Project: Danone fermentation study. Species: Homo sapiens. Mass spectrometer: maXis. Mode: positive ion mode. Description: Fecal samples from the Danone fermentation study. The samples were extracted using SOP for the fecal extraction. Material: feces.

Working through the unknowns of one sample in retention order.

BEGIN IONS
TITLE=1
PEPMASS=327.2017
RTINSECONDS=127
89.0599 69 C4H9O2+
90.0623 12
107.0493 8 C7H7O+
120.9872 8
125.8302 13
133.0405 7
133.0858 100 C6H13O3+ loss of C8H18O5
135.0473 8
135.0966 8
147.0653 10 C6H11O4+ loss of C8H20O4
149.0917 8
155.0264 8
163.1083 13
177.1112 37 C8H17O4+ loss of C6H14O4
184.1395 9
189.0051 7
209.0394 18
221.1428 9
222.1420 9
229.0054 8
229.0686 8
233.0023 10
234.0776 8
238.0836 11
238.9805 9
239.1525 13
246.0643 8
253.1254 11
265.0670 10
275.0413 11
281.0101 9
283.1784 14
318.6543 11
325.1277 8
325.1933 20
327.1999 99
END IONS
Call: Tentatively heptaethylene glycol, OCCOCCOCCOCCOCCOCCOCCO (C14H30O8, [M+H]+). Likely class: Organooxygen compounds.
Structure candidates for C14H30O8 [M+H]+, most likely first: 0.58 heptaethylene glycol, OCCOCCOCCOCCOCCOCCOCCO; 0.42 none of these

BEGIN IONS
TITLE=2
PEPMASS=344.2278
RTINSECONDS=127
89.0586 28 C4H9O2+ from *CCOCCO
105.0334 31 C7H5O+
106.0338 5
133.0864 27 C6H13O3+ from *CCOCCOCCO
157.0507 6
163.0752 100 C10H11O2+ loss of C4H23NO6
164.0816 13
177.1140 14 C11H15NO+•
211.1057 5
282.0865 5
283.1744 4 C12H27O7+ from *OCCOCCOCCOCCOCCOCCO
324.1219 4
327.2025 90 C14H31O8+ loss of NH3
328.2072 10
344.2318 8
END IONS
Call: Likely heptaethylene glycol, OCCOCCOCCOCCOCCOCCOCCO (C14H30O8, [M+NH4]+). Likely class: Organooxygen compounds.
Structure candidates for C14H30O8 [M+NH4]+, most likely first: 0.85 heptaethylene glycol, OCCOCCOCCOCCOCCOCCOCCO; 0.15 none of these

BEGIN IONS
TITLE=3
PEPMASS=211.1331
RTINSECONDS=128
95.0480 37
96.0533 4
99.0440 24 C5H7O2+ loss of C7H12O
105.0335 23 C7H5O+ loss of C5H14O2
109.0644 13 C7H9O+ loss of C5H10O2
124.0944 5
135.0308 5
136.9306 5
149.0589 100 C9H9O2+ loss of C3H10O
150.0632 14
151.0742 7 C9H11O2+ loss of C3H8O
151.1104 13
152.9432 4
153.0914 44 C9H13O2+ loss of C3H6O
167.0698 5 C9H11O3+ loss of C3H8
169.1219 35 C10H17O2+ loss of C2H2O
188.0293 4
193.1295 13
197.0180 4
200.0892 5
205.0139 4
211.1333 27 C12H19O3+ (precursor)
END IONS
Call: Ion C12H19O3+, likely [M+H]+ of C12H18O3; structure open.
